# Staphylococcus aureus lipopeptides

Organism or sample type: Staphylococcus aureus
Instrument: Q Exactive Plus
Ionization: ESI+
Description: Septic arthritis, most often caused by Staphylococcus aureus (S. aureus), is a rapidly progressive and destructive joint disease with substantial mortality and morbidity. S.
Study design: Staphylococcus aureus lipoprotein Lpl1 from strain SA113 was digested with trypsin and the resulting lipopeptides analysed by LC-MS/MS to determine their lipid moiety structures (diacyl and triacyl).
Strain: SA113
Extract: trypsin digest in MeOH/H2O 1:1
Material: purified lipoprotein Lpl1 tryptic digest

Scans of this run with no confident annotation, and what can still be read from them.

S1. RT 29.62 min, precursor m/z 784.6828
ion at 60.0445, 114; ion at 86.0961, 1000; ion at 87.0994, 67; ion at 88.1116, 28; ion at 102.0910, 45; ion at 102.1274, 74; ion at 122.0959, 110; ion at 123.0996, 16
By mass alone: 122.0959 C8H12N+, 102.1274 C6H16N+, 86.0961 C5H12N+, 60.0445 C2H6NO+. Often a marker: 86.0961 (leucine or isoleucine immonium); isomers are possible.

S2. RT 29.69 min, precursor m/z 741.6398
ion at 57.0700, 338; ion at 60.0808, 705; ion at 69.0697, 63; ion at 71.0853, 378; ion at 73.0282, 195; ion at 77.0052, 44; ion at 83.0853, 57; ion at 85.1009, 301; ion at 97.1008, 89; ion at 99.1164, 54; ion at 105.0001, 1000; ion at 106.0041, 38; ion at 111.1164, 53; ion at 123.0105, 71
By mass alone: 111.1164 C8H15+, 99.1164 C7H15+, 97.1008 C7H13+, 85.1009 C6H13+, 83.0853 C6H11+, 73.0282 C3H5O2+, 71.0853 C5H11+, 69.0697 C5H9+, 60.0808 C3H10N+, 57.0700 C4H9+.

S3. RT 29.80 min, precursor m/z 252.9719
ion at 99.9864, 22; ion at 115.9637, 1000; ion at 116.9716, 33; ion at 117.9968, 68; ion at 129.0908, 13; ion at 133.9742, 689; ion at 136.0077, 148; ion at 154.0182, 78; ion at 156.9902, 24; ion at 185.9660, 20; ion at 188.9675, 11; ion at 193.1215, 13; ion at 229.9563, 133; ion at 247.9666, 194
Likely inorganic or metal-containing ion.

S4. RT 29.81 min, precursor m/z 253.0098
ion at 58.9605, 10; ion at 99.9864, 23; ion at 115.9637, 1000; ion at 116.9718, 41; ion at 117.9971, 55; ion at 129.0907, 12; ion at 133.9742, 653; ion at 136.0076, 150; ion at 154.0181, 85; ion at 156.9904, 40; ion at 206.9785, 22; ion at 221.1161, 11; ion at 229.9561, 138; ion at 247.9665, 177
Likely inorganic or metal-containing ion.

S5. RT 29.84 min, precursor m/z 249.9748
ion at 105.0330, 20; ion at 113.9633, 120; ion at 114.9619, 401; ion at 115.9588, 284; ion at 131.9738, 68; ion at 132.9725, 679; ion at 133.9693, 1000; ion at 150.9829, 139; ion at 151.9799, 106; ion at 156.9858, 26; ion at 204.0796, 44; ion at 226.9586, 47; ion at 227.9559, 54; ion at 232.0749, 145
Likely inorganic or metal-containing ion.

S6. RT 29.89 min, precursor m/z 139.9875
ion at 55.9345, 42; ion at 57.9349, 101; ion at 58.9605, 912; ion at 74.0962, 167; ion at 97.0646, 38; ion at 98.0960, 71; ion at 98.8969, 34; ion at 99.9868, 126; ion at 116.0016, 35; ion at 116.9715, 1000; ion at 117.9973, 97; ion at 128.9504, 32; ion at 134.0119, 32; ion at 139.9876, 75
No annotation.

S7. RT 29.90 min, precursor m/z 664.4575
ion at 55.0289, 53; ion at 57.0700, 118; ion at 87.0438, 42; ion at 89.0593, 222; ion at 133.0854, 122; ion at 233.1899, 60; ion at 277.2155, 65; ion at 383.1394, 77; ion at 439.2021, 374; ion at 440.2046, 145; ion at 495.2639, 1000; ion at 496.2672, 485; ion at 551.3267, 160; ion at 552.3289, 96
Tentatively Tris(2,4-di-tert-butylphenyl)phosphate, CC(C)(C)c1ccc(OP(=O)(Oc2ccc(C(C)(C)C)cc2C(C)(C)C)Oc2ccc(C(C)(C)C)cc2C(C)(C)C)c(C(C)(C)C)c1 (C42H63O4P, [M+H]+). The selected precursor is its M+1 isotope peak.

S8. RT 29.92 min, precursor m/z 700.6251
ion at 55.0180, 132 = C3H3O+; ion at 57.0700, 338 = C4H9+; ion at 69.0697, 66 = C5H9+; ion at 71.0853, 376 = C5H11+; ion at 73.0282, 180 = C3H5O2+; ion at 77.0052, 63 = C2H5OS+; ion at 83.0852, 74 = C6H11+; ion at 85.1009, 276 = C6H13+; ion at 89.0052, 141 = C3H5OS+; ion at 97.1009, 86 = C7H13+; ion at 105.0001, 1000 = C3H5O2S+; ion at 115.0209, 94 = C5H7OS+; ion at 123.0106, 63 = C3H7O3S+; ion at 143.0157, 305 = C6H7O2S+
Ion formula probably C42H86NO4S+.
Structure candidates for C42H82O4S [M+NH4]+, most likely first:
  octadecyl 3-(3-octadecoxy-3-oxopropyl)sulfanylpropanoate, CCCCCCCCCCCCCCCCCCOC(=O)CCSCCC(=O)OCCCCCCCCCCCCCCCCCC 0.22
  CC(C)CCCCCCCCCCCCCCCOC(=O)CCSCCC(=O)OCCCCCCCCCCCCCCCC(C)C 0.07
  CCCCCCCCC(CCCCCCCC)COC(=O)CCSCCC(=O)OCC(CCCCCCCC)CCCCCCCC 0.05
  CCCCCCCCCCC(CCCCCCCC)COC(=O)CCSCCC(=O)OCC(CCCCCC)CCCCCCCC 0.03
  none of these 0.63
